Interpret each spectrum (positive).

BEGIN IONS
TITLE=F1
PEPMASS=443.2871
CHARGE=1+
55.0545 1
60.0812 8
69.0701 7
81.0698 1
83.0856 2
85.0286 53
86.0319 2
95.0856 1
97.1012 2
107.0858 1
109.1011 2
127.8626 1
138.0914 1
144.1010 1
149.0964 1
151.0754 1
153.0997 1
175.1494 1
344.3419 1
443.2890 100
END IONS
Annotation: Best ion formula, uncertain: C26H39N2O4+. A better scan would help confirm this. Retention time: 310 s.
Assigned peaks: 60.0812 = C3H10N+; 69.0701 = C5H9+; 85.0286 = C4H5O2+; 443.2890 = C26H39N2O4+ precursor

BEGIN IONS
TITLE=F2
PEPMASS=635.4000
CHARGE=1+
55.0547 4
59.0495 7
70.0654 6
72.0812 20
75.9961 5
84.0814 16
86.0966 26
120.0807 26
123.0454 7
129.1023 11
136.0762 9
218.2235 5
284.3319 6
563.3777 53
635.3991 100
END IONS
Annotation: Small ions: 136.0762 C8H10NO+, 120.0807 C8H10N+, 86.0966 C5H12N+, 84.0814 C5H10N+, 72.0812 C4H10N+, 70.0654 C4H8N+, 59.0495 C3H7O+, 55.0547 C4H7+. Retention time: 310 s.

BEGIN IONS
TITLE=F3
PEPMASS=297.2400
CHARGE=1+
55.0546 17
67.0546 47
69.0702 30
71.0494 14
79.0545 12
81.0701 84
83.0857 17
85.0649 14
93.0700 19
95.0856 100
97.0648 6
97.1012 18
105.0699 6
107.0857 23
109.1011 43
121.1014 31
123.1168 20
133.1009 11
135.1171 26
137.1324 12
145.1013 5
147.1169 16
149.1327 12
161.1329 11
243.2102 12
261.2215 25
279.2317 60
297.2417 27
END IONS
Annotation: Small ions: 97.1012 C7H13+, 97.0648 C6H9O+, 95.0856 C7H11+, 93.0700 C7H9+, 85.0649 C5H9O+, 83.0857 C6H11+, 81.0701 C6H9+, 79.0545 C6H7+, 71.0494 C4H7O+, 69.0702 C5H9+, 67.0546 C5H7+, 55.0546 C4H7+. Retention time: 312 s.

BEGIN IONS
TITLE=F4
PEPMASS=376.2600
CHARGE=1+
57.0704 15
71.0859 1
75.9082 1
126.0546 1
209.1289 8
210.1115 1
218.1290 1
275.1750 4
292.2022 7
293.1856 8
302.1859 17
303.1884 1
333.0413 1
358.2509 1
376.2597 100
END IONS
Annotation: Likely CC(C)(C)C(=O)Nc1cc(NC(=O)C(C)(C)C)cc(NC(=O)C(C)(C)C)c1 (C21H33N3O3, [M+H]+). Retention time: 312 s.
Assigned peaks: 57.0704 = C4H9+ (*C(C)(C)C); 126.0546 = C6H8NO2+; 209.1289 = C11H17N2O2+ loss of C10H17NO; 210.1115 = C11H16NO3+ loss of C10H18N2; 218.1290 = C12H16N3O+ loss of C9H18O2; 275.1750 = C16H23N2O2+ (*c1cc(NC(=O)C(C)(C)C)cc(NC(=O)C(C)(C)C)c1); 292.2022 = C16H26N3O2+ (*Nc1cc(NC(=O)C(C)(C)C)cc(NC(=O)C(C)(C)C)c1); 293.1856 = C16H25N2O3+ loss of C5H9N; 302.1859 = C17H24N3O2+ loss of C4H10O; 358.2509 = C21H32N3O2+ loss of H2O; 376.2597 = C21H34N3O3+ precursor
Chance of each structure for C21H33N3O3 [M+H]+: CC(C)(C)C(=O)Nc1cc(NC(=O)C(C)(C)C)cc(NC(=O)C(C)(C)C)c1: 76%; other: 24%

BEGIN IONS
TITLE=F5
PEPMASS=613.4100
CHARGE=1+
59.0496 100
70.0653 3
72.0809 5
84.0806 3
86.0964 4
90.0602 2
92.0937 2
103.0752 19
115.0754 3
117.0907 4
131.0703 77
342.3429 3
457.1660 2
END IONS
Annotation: Small ions: 131.0703 C6H11O3+, 59.0496 C3H7O+. Retention time: 313 s.

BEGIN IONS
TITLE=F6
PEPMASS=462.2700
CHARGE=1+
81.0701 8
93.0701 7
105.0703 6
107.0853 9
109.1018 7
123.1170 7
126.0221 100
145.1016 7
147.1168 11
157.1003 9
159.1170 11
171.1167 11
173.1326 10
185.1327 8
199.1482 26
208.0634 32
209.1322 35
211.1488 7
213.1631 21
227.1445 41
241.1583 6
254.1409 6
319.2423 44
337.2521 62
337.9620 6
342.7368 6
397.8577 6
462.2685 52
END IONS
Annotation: Best ion formula, uncertain: C26H40NO4S+. Retention time: 314 s.
Assigned peaks: 81.0701 = C6H9+; 93.0701 = C7H9+; 105.0703 = C8H9+; 107.0853 = C8H11+; 109.1018 = C8H13+; 123.1170 = C9H15+; 126.0221 = C2H8NO3S+; 145.1016 = C11H13+; 147.1168 = C11H15+; 157.1003 = C12H13+; 159.1170 = C12H15+; 171.1167 = C13H15+; 173.1326 = C13H17+; 185.1327 = C14H17+; 199.1482 = C15H19+; 208.0634 = C7H14NO4S+; 209.1322 = C16H17+; 211.1488 = C16H19+; 213.1631 = C16H21+; 241.1583 = C17H21O+; 254.1409 = C10H24NO4S+; 319.2423 = C24H31+ loss of C2H9NO4S; 337.2521 = C24H33O+ loss of C2H7NO3S; 462.2685 = C26H40NO4S+ precursor

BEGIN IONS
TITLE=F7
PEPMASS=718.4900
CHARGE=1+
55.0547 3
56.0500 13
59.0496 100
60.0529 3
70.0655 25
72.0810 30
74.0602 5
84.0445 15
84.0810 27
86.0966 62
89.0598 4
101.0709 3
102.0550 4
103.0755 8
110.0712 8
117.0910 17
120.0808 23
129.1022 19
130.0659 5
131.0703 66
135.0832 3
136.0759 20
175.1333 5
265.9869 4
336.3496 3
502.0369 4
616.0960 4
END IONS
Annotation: Small ions: 136.0759 C8H10NO+, 131.0703 C6H11O3+, 120.0808 C8H10N+, 110.0712 C5H8N3+, 103.0755 C5H11O2+, 86.0966 C5H12N+, 84.0810 C5H10N+, 84.0445 C4H6NO+, 74.0602 C3H8NO+, 72.0810 C4H10N+, 70.0655 C4H8N+, 59.0496 C3H7O+, 56.0500 C3H6N+. Retention time: 314 s.

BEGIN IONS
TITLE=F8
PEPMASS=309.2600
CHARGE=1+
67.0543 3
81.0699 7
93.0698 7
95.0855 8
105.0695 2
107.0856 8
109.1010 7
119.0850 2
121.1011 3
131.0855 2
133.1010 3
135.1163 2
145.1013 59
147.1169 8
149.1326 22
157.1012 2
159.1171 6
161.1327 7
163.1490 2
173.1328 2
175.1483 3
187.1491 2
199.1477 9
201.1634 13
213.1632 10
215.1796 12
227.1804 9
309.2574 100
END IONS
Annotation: Small ions: 149.1326 C11H17+, 121.1011 C9H13+, 109.1010 C8H13+, 107.0856 C8H11+, 95.0855 C7H11+, 93.0698 C7H9+, 81.0699 C6H9+. Retention time: 315 s.

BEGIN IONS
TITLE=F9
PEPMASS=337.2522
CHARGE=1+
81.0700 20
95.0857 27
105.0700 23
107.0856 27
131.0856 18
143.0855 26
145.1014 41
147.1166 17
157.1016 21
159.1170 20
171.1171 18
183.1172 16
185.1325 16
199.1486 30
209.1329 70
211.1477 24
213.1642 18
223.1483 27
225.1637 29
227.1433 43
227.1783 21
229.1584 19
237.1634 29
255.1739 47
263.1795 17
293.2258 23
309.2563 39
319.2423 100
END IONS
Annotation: Best ion formula, uncertain: C24H33O+. A better scan would help confirm this. Retention time: 317 s.
Assigned peaks: 81.0700 = C6H9+; 95.0857 = C7H11+; 105.0700 = C8H9+; 107.0856 = C8H11+; 131.0856 = C10H11+; 143.0855 = C11H11+ loss of C13H22O; 145.1014 = C11H13+ loss of C13H20O; 147.1166 = C11H15+ loss of C13H18O; 157.1016 = C12H13+ loss of C12H20O; 159.1170 = C12H15+ loss of C12H18O; 171.1171 = C13H15+ loss of C11H18O; 183.1172 = C14H15+ loss of C10H18O; 185.1325 = C14H17+ loss of C10H16O; 199.1486 = C15H19+ loss of C9H14O; 209.1329 = C16H17+ loss of C8H16O; 211.1477 = C16H19+ loss of C8H14O; 213.1642 = C16H21+ loss of C8H12O; 223.1483 = C17H19+ loss of C7H14O; 225.1637 = C17H21+ loss of C7H12O; 227.1433 = C16H19O+ loss of C8H14; 227.1783 = C17H23+ loss of C7H10O; 229.1584 = C16H21O+ loss of C8H12; 237.1634 = C18H21+ loss of C6H12O; 255.1739 = C18H23O+ loss of C6H10; 263.1795 = C20H23+ loss of C4H10O; 293.2258 = C22H29+ loss of C2H4O; 309.2563 = C23H33+ loss of CO; 319.2423 = C24H31+ loss of H2O

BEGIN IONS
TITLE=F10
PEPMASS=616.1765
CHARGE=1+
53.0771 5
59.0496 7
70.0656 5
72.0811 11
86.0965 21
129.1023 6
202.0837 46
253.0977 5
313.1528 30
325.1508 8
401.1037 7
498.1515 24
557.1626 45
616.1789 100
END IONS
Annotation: Small ions: 86.0965 C5H12N+, 72.0811 C4H10N+, 70.0656 C4H8N+, 59.0496 C3H7O+. Tentative formulas, best first: C28H30N3O13+ (score 0.12, explains 96%). Retention time: 319 s.

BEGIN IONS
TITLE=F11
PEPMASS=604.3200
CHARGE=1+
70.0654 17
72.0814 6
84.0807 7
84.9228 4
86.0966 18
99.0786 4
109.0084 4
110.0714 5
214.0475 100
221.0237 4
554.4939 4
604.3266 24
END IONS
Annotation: Best ion formula, uncertain: C34H47NNaO7+. A better scan would help confirm this. Retention time: 323 s.
Assigned peaks: 70.0654 = C4H8N+; 72.0814 = C4H10N+; 84.0807 = C5H10N+; 86.0966 = C5H12N+; 214.0475 = C10H9NNaO3+; 604.3266 = C34H47NNaO7+ precursor
Chance of each structure for C34H47NO7 [M+Na]+: CC(CCC(=O)O)C1CCC2C3C(O)CC4CC(OC(=O)CC5C(=O)Nc6ccccc65)CCC4(C)C3CC(O)C12C (in silico): 11%; other: 89%

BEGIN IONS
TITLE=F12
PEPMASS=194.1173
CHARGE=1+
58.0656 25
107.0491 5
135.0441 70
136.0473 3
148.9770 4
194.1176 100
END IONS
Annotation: Tentatively (4-carboxyphenyl)methyl-trimethylazanium, C[N+](C)(C)Cc1ccc(C(=O)O)cc1 (C11H16NO2, [M]+). Retention time: 328 s.
Assigned peaks: 58.0656 = C3H8N+ loss of C8H8O2; 107.0491 = C7H7O+ loss of C4H9NO; 135.0441 = C8H7O2+ loss of C3H9N; 194.1176 = C11H16NO2+ precursor
Chance of each structure for C11H16NO2 [M]+: (4-carboxyphenyl)methyl-trimethylazanium, C[N+](C)(C)Cc1ccc(C(=O)O)cc1: 58%; (3-carboxyphenyl)methyl-trimethylazanium, C[N+](C)(C)Cc1cccc(C(=O)O)c1: 6%; other: 36%

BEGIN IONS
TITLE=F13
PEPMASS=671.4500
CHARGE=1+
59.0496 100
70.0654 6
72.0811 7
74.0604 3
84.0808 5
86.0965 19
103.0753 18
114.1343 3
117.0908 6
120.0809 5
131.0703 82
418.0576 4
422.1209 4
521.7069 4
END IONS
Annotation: Small ions: 86.0965 C5H12N+, 72.0811 C4H10N+, 70.0654 C4H8N+, 59.0496 C3H7O+. Tentative formulas, best first: C32H69N2O8P2+ (score 0.08, explains 84%). Retention time: 330 s.

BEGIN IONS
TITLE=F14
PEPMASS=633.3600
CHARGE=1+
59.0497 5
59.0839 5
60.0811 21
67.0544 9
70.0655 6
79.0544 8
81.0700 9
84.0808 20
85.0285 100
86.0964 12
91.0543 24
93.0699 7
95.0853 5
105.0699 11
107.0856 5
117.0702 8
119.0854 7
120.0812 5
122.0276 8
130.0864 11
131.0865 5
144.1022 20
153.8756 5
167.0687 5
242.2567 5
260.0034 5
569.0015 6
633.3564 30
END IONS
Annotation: Best ion formula, uncertain: C31H49N6O8+. This spectrum alone may not be enough to confirm it. Retention time: 333 s.
Assigned peaks: 59.0497 = C3H7O+; 60.0811 = C3H10N+; 67.0544 = C5H7+; 70.0655 = C4H8N+; 79.0544 = C6H7+; 81.0700 = C6H9+; 84.0808 = C5H10N+; 85.0285 = C4H5O2+; 86.0964 = C5H12N+; 91.0543 = C7H7+; 93.0699 = C7H9+; 95.0853 = C7H11+; 105.0699 = C8H9+; 107.0856 = C8H11+; 117.0702 = C9H9+; 119.0854 = C9H11+; 120.0812 = C8H10N+; 130.0864 = C6H12NO2+; 131.0865 = C10H11+; 144.1022 = C7H14NO2+; 633.3564 = C31H49N6O8+ precursor

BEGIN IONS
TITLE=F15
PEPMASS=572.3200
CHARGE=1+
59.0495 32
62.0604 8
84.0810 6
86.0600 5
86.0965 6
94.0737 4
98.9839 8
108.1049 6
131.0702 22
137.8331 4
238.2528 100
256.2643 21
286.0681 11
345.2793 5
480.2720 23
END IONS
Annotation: Small ions: 86.0965 C5H12N+, 86.0600 C4H8NO+, 84.0810 C5H10N+, 62.0604 C2H8NO+, 59.0495 C3H7O+. Tentative formulas, best first: C32H46NO8+ (score 0.48, explains 83%); C25H51NO11P+ (score 0.26, explains 88%). Retention time: 334 s.

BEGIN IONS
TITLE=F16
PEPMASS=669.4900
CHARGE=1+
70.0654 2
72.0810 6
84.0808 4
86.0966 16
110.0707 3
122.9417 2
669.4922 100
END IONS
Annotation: Tentative formulas, best first: C34H65N6O7+ (score 0.64, explains 88%). Top candidate: [M+H]+ of C34H64N6O7. Under C34H65N6O7+: fragment formulas: 110.0707 C5H8N3+, 86.0966 C5H12N+, 84.0808 C5H10N+, 72.0810 C4H10N+, 70.0654 C4H8N+. Retention time: 337 s.

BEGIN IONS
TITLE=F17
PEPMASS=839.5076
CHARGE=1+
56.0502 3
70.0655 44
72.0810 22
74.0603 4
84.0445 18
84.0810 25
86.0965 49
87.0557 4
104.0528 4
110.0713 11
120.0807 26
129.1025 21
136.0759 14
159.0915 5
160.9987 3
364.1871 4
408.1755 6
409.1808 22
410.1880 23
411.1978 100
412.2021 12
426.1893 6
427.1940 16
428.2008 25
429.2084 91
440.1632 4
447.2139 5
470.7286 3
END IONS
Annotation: Small ions: 136.0759 C8H10NO+, 120.0807 C8H10N+, 110.0713 C5H8N3+, 86.0965 C5H12N+, 84.0810 C5H10N+, 84.0445 C4H6NO+, 72.0810 C4H10N+, 70.0655 C4H8N+. Retention time: 337 s.

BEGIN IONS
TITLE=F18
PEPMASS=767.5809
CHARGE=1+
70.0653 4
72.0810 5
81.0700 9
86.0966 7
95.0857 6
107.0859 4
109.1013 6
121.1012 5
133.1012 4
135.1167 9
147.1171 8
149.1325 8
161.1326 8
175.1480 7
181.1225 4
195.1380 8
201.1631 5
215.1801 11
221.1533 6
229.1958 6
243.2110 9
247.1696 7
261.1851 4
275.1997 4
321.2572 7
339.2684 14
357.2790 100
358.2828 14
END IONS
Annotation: Tentatively CC(CCC(=O)OC1CCC2(C)C(CCC3C2CC(O)C2(C)C(C(C)CCC(=O)O)CCC32)C1)C1CCC2C3CCC4CC(O)CCC4(C)C3CC(O)C12C or a related isomer (C48H78O7, [M+H]+). Class: Steroids and steroid derivatives. Retention time: 338 s.
Assigned peaks: 81.0700 = C6H9+; 95.0857 = C7H11+; 107.0859 = C8H11+; 109.1013 = C8H13+; 121.1012 = C9H13+; 133.1012 = C10H13+; 135.1167 = C10H15+; 147.1171 = C11H15+; 149.1325 = C11H17+; 161.1326 = C12H17+; 175.1480 = C13H19+; 181.1225 = C11H17O2+; 195.1380 = C12H19O2+; 201.1631 = C15H21+; 215.1801 = C16H23+; 221.1533 = C14H21O2+; 229.1958 = C17H25+; 243.2110 = C18H27+; 247.1696 = C16H23O2+; 261.1851 = C17H25O2+; 275.1997 = C18H27O2+; 321.2572 = C24H33+; 339.2684 = C24H35O+; 357.2790 = C24H37O2+

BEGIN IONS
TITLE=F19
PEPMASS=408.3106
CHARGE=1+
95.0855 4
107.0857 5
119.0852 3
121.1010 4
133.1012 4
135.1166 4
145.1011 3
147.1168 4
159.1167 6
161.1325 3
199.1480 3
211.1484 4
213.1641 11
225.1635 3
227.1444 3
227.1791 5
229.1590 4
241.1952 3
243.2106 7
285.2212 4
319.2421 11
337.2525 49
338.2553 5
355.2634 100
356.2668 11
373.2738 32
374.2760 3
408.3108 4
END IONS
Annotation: Tentatively 7alpha-hydroxy-3-oxo-5beta-cholan-24-oate, CC(CCC(=O)O)C1CCC2C3C(O)CC4CC(=O)CCC4(C)C3CCC12C or a related isomer (C24H38O4, [M+NH4]+). Retention time: 339 s.
Assigned peaks: 95.0855 = C7H11+; 107.0857 = C8H11+; 121.1010 = C9H13+; 147.1168 = C11H15+; 159.1167 = C12H15+; 211.1484 = C16H19+ loss of C8H23NO4; 213.1641 = C16H21+ loss of C8H21NO4; 243.2106 = C18H27+ loss of C6H15NO4; 319.2421 = C24H31+ loss of H11NO4; 337.2525 = C24H33O+ loss of H9NO3; 355.2634 = C24H35O2+ loss of 2 H2O + NH3; 373.2738 = C24H37O3+ loss of H2O + NH3; 408.3108 = C24H42NO4+ precursor
Chance of each structure for C24H38O4 [M+NH4]+: Apocholic acid, CC(CCC(=O)O)C1CCC2=C3CCC4CC(O)CCC4(C)C3CC(O)C21C: 30%; 7alpha-hydroxy-3-oxo-5beta-cholan-24-oate, CC(CCC(=O)O)C1CCC2C3C(O)CC4CC(=O)CCC4(C)C3CCC12C: 12%; other: 58%

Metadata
Source: Mus musculus
Mass spectrometer: Q Exactive
Extract: methanol-water (1:1)
Material: caecum
Method: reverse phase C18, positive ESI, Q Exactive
Project: ABX 3D Mouse Plates 1-16
MassIVE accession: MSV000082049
